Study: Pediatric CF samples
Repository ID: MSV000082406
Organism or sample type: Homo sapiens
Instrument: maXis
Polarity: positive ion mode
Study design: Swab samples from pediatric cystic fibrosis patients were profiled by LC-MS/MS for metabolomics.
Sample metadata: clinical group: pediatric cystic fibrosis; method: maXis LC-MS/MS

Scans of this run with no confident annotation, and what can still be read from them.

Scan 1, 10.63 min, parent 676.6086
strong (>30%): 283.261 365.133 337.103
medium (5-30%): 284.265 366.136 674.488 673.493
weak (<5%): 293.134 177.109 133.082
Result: Likely CCCCCCCCCCCCCCCC(=O)OCCOCCOCCOCCOCCOCCCCCCCCCCCCC or a close isomer (C39H78O7, [M+NH4]+).
Annotated peaks: 283.261 = C18H35O2+
Structure candidates for C39H78O7 [M+NH4]+, most likely first: CCCCCCCCCCCCCCCC(=O)OCCOCCOCCOCCOCCOCCCCCCCCCCCCC: 0.71; none of these: 0.29

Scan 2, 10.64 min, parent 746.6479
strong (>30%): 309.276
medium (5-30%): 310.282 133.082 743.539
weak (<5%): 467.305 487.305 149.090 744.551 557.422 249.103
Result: Best ion formula, uncertain: C43H88NO8+. Another ion of the same compound would help confirm this.

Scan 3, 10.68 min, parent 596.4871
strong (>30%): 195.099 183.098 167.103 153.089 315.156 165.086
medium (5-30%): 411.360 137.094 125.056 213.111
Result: Ion formula C35H66NO6+; adduct and structure open. This scan alone may not settle the call. Some main peaks are unassigned, so the spectrum may be mixed.

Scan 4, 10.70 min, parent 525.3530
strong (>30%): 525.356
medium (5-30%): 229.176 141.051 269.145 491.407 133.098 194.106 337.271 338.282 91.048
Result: Best ion formula, uncertain: C31H50NaO5+. This scan alone may not settle the call.

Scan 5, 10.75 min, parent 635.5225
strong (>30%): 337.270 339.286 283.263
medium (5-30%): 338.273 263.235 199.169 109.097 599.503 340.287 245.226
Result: C39H71O6+; most likely C39H70O6 as [M+H]+. No structure assigned. Some main peaks are unassigned, so the spectrum may be mixed.

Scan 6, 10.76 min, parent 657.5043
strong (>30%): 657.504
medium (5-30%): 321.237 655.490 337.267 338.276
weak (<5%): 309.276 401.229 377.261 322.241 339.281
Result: Best ion formula, uncertain: C39H70NaO6+. This scan alone may not settle the call.

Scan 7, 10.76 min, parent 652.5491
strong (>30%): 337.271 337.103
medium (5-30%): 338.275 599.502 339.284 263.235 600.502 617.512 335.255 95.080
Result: Ion formula C39H74NO6+; adduct and structure open. Another ion of the same compound would help confirm this.

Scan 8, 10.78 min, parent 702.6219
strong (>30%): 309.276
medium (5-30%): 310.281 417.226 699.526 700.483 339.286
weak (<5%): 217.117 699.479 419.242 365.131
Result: Best ion formula, uncertain: C41H84NO7+.
Annotated peaks: 309.276 = C20H37O2+

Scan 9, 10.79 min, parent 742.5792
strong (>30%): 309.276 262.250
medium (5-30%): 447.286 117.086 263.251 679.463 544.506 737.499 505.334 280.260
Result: Ion formula C42H80NO9+; adduct and structure open.

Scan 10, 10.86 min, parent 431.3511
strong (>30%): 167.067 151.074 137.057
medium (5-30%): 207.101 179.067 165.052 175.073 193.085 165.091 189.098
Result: Best ion formula, uncertain: C28H47O3+. Some main peaks are unassigned, so the spectrum may be mixed.

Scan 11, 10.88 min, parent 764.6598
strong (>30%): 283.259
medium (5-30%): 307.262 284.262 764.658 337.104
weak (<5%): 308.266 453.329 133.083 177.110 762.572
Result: Best ion formula, uncertain: C43H90NO9+. This scan alone may not settle the call. Some main peaks are unassigned, so the spectrum may be mixed.

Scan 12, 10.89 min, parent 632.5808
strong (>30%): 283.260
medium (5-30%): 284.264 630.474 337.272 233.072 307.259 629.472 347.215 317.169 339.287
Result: Ion formula C37H78NO6+; adduct and structure open. This scan alone may not settle the call. Some main peaks are unassigned, so the spectrum may be mixed.

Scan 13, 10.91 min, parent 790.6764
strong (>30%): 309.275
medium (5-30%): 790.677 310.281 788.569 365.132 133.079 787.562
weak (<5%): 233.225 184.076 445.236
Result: A weak lead: SM 39:1;O2, C44H89N2O6P, [M+NH4]+.
Annotated peaks: 184.076 = C12H10NO+; 233.225 = C17H29+; 790.677 = C44H93N3O6P+ precursor

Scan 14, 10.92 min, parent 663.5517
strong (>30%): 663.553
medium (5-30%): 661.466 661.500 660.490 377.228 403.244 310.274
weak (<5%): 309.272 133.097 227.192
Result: Best ion formula, uncertain: C41H75O6+. This scan alone may not settle the call.

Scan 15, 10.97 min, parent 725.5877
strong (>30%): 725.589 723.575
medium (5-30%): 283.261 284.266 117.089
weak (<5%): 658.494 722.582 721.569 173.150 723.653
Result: Best ion formula, uncertain: C41H82NaO8+. Another ion of the same compound would help confirm this.

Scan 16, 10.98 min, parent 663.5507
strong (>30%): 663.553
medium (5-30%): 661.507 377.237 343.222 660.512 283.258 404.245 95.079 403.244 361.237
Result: Best ion formula, uncertain: C41H75O6+. This scan alone may not settle the call.

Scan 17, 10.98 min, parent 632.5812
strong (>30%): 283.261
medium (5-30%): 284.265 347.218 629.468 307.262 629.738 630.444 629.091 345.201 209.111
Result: C37H78NO6+; most likely C37H74O6 as [M+NH4]+. No structure assigned. This scan alone may not settle the call.
Annotated peaks: 283.261 = C18H35O2+; 307.262 = C20H35O2+
Structure candidates for C37H74O6 [M+NH4]+, most likely first: CCCCCCCCCCCCCCCC(=O)OCCOCCOCCOCCOCCCCCCCCCCCCC: 0.45; none of these: 0.55

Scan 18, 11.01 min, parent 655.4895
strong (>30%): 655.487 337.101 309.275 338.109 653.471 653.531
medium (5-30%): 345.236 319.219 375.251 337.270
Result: Best ion formula, uncertain: C39H68NaO6+. This spectrum alone may not be enough to confirm it.

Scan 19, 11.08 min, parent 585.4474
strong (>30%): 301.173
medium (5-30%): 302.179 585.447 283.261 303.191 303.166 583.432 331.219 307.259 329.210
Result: Best ion formula, uncertain: C37H61O5+. This scan alone may not settle the call. Some main peaks are unassigned, so the spectrum may be mixed.

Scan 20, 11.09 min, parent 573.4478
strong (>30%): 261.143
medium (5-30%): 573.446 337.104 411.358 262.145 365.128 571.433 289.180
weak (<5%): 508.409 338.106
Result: Best ion formula, uncertain: C36H61O5+. This scan alone may not settle the call. Some main peaks are unassigned, so the spectrum may be mixed.

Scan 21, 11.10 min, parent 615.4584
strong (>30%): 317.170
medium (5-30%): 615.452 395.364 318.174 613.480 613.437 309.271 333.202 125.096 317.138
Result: Best ion formula, uncertain: C36H64NaO6+. This scan alone may not settle the call.
Annotated peaks: 125.096 = C8H13O+; 317.170 = C17H26NaO4+; 333.202 = C18H30NaO4+; 615.452 = C36H64NaO6+ precursor

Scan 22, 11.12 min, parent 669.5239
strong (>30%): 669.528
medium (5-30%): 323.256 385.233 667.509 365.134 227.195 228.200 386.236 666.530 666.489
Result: Formula: undetermined. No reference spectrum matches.

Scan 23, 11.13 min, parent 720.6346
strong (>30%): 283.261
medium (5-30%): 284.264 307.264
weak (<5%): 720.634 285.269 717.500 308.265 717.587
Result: [M+NH4]+ of C41H82O8; a weak lead is CCCCCCCCCCCCCCCC(=O)OCCOCCOCCOCCOCCOCCOCCCCCCCCCCCCC or something close to it.
Annotated peaks: 283.261 = C18H35O2+; 720.634 = C41H86NO8+ precursor
Structure candidates for C41H82O8 [M+NH4]+, most likely first: CCCCCCCCCCCCCCCC(=O)OCCOCCOCCOCCOCCOCCOCCCCCCCCCCCCC: 0.64; none of these: 0.36

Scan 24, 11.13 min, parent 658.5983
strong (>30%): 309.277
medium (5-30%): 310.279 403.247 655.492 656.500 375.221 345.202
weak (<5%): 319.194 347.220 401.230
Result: Candidate ion formulas, none certain: C39H80NO6+ 0.12. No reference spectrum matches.

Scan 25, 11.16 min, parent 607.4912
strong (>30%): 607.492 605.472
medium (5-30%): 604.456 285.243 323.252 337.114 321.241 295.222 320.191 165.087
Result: Best ion formula, uncertain: C37H67O6+.

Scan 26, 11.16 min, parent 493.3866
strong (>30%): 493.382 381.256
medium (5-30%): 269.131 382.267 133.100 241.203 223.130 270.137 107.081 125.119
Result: Best ion formula, uncertain: C28H54NaO5+. This scan alone may not settle the call.

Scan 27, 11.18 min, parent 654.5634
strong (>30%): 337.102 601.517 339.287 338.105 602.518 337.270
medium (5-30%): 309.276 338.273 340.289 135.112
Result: Best ion formula, uncertain: C39H76NO6+.

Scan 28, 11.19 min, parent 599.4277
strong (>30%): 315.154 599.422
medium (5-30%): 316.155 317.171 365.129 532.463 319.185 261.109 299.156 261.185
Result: Best ion formula, uncertain: C37H59O6+. This scan alone may not settle the call. Some main peaks are unassigned, so the spectrum may be mixed.

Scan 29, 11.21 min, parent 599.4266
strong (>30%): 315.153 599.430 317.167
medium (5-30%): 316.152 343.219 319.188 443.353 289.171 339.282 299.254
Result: Best ion formula, uncertain: C37H59O6+. This scan alone may not settle the call. Some main peaks are unassigned, so the spectrum may be mixed.

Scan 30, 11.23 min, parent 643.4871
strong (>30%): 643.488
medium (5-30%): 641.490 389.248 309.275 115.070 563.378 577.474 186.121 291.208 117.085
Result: Best ion formula, uncertain: C38H68NaO6+. This scan alone may not settle the call.
